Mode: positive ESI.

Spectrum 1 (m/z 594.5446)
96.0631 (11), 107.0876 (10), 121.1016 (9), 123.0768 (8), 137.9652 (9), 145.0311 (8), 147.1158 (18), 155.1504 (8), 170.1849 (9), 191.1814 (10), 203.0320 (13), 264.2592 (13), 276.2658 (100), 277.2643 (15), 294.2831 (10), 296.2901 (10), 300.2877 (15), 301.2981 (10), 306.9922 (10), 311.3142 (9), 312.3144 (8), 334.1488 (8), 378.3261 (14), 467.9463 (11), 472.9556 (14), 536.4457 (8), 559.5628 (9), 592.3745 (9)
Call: Ion formula probably C37H72NO4+. Retention time: 10.0 min.

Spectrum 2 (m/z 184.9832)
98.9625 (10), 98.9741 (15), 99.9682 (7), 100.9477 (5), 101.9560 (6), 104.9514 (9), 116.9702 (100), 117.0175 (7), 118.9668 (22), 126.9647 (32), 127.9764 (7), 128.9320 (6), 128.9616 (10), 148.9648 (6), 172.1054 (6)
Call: Reads as inorganic or metal-containing ion. Retention time: 10.3 min.

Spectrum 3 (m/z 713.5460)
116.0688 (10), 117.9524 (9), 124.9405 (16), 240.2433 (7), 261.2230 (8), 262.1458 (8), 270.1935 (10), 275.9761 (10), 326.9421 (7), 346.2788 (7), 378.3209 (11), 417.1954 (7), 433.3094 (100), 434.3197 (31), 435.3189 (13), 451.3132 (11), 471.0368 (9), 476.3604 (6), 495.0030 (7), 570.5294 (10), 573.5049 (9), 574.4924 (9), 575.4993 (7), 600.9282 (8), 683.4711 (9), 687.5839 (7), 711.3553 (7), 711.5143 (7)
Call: Ion formula probably C43H73N2O6+. Retention time: 10.2 min.
Assigned peaks: 261.2230 = C18H29O+; 378.3209 = C20H44NO5+; 433.3094 = C25H41N2O4+; 435.3189 = C25H43N2O4+; 451.3132 = C25H43N2O5+

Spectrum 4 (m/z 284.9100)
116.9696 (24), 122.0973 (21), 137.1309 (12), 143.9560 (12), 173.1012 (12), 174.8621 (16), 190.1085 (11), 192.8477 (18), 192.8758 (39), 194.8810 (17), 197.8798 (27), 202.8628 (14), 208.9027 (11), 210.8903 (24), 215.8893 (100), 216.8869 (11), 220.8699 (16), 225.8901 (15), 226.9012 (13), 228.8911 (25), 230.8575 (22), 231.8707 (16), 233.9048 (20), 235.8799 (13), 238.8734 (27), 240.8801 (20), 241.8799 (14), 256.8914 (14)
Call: Reads as inorganic or metal-containing ion. This scan alone may not settle the call. Retention time: 10.1 min.

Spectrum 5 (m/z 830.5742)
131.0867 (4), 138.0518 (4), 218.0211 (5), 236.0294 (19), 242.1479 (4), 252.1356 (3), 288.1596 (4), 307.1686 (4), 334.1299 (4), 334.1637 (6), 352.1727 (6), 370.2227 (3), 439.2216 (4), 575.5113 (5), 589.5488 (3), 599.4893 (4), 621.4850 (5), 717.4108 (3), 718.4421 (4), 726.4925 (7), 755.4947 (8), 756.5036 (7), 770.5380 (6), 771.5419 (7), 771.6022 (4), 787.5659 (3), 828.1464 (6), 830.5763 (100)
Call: Neutral losses: HNCO to 787.5659. Low-mass fragments fit 131.0867 C10H11+. Retention time: 9.4 min.

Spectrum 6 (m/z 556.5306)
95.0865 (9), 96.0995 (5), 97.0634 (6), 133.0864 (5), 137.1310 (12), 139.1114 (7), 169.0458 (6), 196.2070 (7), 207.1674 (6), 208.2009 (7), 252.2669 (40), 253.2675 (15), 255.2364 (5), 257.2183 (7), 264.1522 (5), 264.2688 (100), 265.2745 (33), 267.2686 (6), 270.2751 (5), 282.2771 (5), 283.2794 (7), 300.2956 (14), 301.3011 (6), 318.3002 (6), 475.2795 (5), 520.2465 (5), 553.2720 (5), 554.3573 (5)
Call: Likely the lipid Cer 34:0;O3 (C34H69NO4, [M+H]+). Retention time: 9.6 min.
Assigned peaks: 95.0865 = C7H11+; 97.0634 = C6H9O+; 137.1310 = C10H17+; 139.1114 = C9H15O+; 196.2070 = C13H26N+; 252.2669 = C17H34N+; 264.2688 = C18H34N+; 267.2686 = C18H35O+; 282.2771 = C18H36NO+; 318.3002 = C18H40NO3+

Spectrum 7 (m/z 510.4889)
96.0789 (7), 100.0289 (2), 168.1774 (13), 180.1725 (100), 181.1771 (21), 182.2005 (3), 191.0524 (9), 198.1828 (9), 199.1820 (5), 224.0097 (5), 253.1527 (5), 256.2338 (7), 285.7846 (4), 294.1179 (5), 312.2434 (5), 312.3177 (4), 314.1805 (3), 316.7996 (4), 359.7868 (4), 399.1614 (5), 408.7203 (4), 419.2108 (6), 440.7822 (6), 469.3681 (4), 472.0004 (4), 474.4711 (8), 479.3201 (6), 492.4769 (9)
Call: Ion formula probably C32H64NO3+. Some main peaks are unassigned, so the spectrum may be mixed. Retention time: 9.4 min.

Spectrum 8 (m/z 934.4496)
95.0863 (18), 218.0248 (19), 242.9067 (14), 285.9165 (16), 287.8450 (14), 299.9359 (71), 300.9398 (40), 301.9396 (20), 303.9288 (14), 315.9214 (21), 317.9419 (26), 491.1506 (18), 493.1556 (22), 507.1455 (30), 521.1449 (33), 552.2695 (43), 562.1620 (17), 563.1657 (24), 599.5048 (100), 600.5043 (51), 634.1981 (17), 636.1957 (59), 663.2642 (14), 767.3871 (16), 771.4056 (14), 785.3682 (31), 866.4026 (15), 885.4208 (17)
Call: Low-mass fragments fit 95.0863 C7H11+. Retention time: 9.3 min.

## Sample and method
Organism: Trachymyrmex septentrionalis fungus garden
MS platform: maXis
Latitude and longitude as deposited: 33.08 N, 81.77 W
Extract: dichloromethane-methanol 2:1
Material: fungus garden
Method: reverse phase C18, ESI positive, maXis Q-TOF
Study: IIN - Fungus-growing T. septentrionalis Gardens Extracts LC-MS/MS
